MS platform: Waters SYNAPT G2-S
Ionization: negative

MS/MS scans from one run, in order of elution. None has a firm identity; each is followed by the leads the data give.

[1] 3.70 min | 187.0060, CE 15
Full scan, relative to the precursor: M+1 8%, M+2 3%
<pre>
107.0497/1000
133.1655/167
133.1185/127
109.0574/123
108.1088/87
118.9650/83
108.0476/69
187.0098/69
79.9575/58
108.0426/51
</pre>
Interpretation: Tentative composition C7H7O4S-. (p = 0.66).
Possible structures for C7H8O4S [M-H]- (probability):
p-Cresol sulfate, Cc1ccc(OS(=O)(=O)O)cc1: 0.47
o-cresol sulfate, Cc1ccccc1OS(=O)(=O)O: 0.07
other: 0.46

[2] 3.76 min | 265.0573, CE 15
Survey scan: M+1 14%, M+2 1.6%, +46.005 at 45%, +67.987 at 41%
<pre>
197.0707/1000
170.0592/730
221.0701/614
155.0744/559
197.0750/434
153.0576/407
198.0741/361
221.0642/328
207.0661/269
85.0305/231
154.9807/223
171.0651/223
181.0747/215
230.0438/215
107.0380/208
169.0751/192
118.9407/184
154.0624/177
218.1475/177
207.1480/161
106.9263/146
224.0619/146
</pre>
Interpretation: Tentative composition C13H10N2NaO3-. This ion alone may not settle the call.

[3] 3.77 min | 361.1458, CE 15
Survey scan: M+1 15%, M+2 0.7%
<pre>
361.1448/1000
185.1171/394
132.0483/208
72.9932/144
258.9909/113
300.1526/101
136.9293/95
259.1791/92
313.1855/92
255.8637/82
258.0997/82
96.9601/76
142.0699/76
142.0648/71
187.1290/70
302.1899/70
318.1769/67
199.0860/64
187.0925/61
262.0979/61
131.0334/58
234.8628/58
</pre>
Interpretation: Unassigned.

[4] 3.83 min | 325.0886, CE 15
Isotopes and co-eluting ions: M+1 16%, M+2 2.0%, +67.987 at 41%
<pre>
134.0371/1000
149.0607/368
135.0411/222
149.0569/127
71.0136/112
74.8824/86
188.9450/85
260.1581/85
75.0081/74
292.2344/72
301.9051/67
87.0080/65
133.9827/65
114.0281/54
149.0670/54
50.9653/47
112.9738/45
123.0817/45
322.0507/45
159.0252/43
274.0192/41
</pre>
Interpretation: Precursor loses C6H8O6 to 149.0569.

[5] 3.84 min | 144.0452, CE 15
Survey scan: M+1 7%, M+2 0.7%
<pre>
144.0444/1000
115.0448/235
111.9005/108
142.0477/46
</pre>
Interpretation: Tentative composition C9H6NO-.

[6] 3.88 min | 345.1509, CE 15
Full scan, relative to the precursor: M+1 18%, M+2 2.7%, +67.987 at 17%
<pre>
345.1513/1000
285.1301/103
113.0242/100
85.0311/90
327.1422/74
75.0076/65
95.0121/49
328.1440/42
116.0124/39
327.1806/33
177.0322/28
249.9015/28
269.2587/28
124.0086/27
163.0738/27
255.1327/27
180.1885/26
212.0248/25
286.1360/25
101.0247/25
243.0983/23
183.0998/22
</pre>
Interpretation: Precursor loses H2O to 327.1422, C2H4O2 to 285.1301, C6H10O5 to 183.0998.

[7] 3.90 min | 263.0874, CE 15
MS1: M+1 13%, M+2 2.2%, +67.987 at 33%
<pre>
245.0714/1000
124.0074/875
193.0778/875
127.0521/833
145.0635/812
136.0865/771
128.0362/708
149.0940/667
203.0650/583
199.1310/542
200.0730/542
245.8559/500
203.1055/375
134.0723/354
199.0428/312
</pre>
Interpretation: Tentative composition C12H16NaO5-. This ion alone may not settle the call. Much of the strong signal is not assigned to this ion.

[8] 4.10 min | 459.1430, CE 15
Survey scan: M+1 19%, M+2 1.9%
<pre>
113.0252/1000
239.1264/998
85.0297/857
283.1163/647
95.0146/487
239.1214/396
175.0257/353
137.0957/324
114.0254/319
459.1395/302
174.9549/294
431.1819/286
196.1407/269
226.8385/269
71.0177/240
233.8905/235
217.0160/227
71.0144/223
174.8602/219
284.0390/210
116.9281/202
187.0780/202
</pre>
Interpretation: Unknown.

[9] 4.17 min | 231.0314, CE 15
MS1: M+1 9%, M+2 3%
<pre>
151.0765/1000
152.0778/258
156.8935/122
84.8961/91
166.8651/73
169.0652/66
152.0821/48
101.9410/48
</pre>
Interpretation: Ion C9H11O5S-, likely [M-H]- of C9H12O5S; structure open. This scan alone may not settle the call. (p = 0.79)

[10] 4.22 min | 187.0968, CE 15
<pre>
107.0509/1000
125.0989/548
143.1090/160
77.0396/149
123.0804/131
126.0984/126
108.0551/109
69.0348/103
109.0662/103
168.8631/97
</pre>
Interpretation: [M-H]- of C9H16O4, probably Azelaic acid, O=C(O)CCCCCCCC(=O)O. Class: Fatty Acyls. This scan alone may not settle the call. (p = 0.85) The spectrum may be mixed.
Possible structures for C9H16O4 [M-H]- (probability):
Azelaic acid, O=C(O)CCCCCCCC(=O)O: 0.85
other: 0.15

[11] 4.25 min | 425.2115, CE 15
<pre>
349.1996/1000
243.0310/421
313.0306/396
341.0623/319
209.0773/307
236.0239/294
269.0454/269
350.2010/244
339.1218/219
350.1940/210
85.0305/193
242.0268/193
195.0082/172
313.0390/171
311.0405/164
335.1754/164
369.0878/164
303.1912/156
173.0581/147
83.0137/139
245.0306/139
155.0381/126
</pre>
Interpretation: No annotation.

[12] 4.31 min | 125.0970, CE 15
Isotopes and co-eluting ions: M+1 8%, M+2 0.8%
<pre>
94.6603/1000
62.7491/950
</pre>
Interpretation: Tentative composition C8H13O-. Possibly formed in the source. Much of the strong signal is not assigned to this ion.

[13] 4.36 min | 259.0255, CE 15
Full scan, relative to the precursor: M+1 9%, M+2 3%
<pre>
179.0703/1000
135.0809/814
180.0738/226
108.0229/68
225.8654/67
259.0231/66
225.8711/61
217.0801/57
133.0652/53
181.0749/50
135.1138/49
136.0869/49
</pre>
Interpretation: Tentative composition C10H11O6S-. This scan alone may not settle the call. (p = 0.79)

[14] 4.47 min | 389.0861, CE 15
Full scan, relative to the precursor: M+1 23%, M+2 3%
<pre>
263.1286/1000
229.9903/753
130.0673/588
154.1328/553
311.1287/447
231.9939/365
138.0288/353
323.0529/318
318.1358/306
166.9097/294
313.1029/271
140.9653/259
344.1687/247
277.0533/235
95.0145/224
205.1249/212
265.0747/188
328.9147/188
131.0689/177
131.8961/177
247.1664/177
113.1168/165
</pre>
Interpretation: Not annotated.

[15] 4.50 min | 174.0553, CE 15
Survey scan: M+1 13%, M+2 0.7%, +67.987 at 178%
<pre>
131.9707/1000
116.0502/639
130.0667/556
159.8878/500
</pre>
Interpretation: Ion C10H8NO2-, likely [M-H]- of C10H9NO2; structure open. Much of the strong signal is not assigned to this ion.

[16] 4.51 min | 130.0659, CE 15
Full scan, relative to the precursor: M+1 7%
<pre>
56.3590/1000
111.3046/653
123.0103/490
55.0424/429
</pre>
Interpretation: Tentative composition C9H8N-. Possibly formed in the source. Much of the strong signal is not assigned to this ion.

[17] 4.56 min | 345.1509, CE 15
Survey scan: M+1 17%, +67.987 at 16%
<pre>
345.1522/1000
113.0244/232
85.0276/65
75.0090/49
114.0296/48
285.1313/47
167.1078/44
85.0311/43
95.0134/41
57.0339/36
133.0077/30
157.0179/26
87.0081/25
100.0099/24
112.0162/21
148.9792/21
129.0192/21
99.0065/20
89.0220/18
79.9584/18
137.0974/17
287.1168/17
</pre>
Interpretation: Precursor loses C2H4O2 to 285.1313.

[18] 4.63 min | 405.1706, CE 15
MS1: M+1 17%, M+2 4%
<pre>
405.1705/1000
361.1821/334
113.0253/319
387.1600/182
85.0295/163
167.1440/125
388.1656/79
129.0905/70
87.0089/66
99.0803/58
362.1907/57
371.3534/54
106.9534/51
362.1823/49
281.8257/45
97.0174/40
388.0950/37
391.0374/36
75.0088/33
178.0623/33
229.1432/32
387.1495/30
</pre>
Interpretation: Ranked ion formulas (unconfirmed): C25H25O5- (65% of fragment height); C17H29N2O7S- (68% of fragment height). The first would be C25H26O5 as [M-H]-. Precursor loses H2O to 387.1600, CO2 to 361.1821.

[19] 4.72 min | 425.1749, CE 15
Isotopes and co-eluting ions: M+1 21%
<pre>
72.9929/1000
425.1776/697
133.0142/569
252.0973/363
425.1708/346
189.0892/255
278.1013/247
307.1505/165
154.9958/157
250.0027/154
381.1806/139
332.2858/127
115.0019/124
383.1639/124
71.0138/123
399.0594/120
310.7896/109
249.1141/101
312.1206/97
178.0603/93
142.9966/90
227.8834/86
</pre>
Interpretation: Precursor loses C2H2O to 383.1639.

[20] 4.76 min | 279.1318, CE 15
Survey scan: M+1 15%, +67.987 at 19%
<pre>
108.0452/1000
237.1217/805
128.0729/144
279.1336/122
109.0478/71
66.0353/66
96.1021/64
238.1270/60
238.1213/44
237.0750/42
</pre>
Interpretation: Ranked ion formulas (unconfirmed): C9H19N4O6- (59% of fragment height). Precursor loses C2H2O to 237.1217.

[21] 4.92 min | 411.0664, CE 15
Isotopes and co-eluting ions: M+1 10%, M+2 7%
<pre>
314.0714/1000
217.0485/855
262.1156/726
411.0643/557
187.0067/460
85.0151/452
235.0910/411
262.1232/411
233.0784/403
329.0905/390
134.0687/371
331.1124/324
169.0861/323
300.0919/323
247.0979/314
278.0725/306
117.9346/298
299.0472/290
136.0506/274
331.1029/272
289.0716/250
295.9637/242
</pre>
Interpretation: Precursor loses SO3 to 331.1124, HPO3 to 331.1029.

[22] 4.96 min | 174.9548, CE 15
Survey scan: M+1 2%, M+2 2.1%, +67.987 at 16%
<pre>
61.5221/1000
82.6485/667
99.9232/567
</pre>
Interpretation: Reads as inorganic or metal-containing ion. This scan alone may not settle the call. (p = 0.78)
